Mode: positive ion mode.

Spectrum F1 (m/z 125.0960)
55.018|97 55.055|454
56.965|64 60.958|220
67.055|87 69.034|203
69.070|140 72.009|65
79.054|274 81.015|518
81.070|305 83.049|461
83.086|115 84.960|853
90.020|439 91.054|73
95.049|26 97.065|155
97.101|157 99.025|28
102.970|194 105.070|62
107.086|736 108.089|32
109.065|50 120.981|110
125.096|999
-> The ion is C8H13O+. May be an in-source fragment. Estimated probability 1.00. RT 220 s.
Fragment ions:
  109.065: C7H9O+
  107.086: C8H11+
  97.101: C7H13+
  97.065: C6H9O+
  91.054: C7H7+
  83.086: C6H11+
  83.049: C5H7O+
  81.070: C6H9+
  79.054: C6H7+
  69.070: C5H9+
  69.034: C4H5O+
  67.055: C5H7+
  55.055: C4H7+
  55.018: C3H3O+

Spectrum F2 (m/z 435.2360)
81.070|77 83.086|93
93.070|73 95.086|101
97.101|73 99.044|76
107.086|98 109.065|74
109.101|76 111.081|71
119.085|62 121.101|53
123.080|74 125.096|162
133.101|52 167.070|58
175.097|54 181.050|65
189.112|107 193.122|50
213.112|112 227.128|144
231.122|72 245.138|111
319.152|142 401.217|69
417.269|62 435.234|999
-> By mass alone: 119.085 C9H11+, 111.081 C7H11O+, 109.101 C8H13+, 107.086 C8H11+, 99.044 C5H7O2+, 97.101 C7H13+, 95.086 C7H11+, 93.070 C7H9+, 83.086 C6H11+, 81.070 C6H9+. Ranked ion formulas (unconfirmed): C22H36NaO7+ (score 0.18, explains 96%). RT 220 s.

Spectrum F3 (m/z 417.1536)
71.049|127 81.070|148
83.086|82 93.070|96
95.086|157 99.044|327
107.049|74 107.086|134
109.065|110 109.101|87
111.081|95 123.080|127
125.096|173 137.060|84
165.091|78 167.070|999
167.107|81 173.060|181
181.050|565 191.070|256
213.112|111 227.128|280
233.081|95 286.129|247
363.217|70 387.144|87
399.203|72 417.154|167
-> Ion formula probably C22H25O8+. Another ion of the same compound would help confirm this. Estimated probability 0.52. RT 220 s.
Fragment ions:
  417.154: C22H25O8+ precursor
  387.144: C21H23O7+
  233.081: C13H13O4+
  227.128: C12H19O4+
  213.112: C11H17O4+
  191.070: C11H11O3+
  181.050: C9H9O4+
  173.060: C11H9O2+
  167.107: C10H15O2+
  167.070: C9H11O3+
  165.091: C10H13O2+
  137.060: C8H9O2+
  111.081: C7H11O+
  109.101: C8H13+
  109.065: C7H9O+
  107.086: C8H11+
  107.049: C7H7O+
  99.044: C5H7O2+
  95.086: C7H11+
  93.070: C7H9+
  83.086: C6H11+
  81.070: C6H9+
  71.049: C4H7O+

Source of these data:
Organism: Homo sapiens
Instrument: Q Exactive
Clinical group: healthy
Material: feces
Extract: ethanol-water (9:1)
Method: C18 positive ESI, Q Exactive
Study: Amerindians UrbanizationGradient
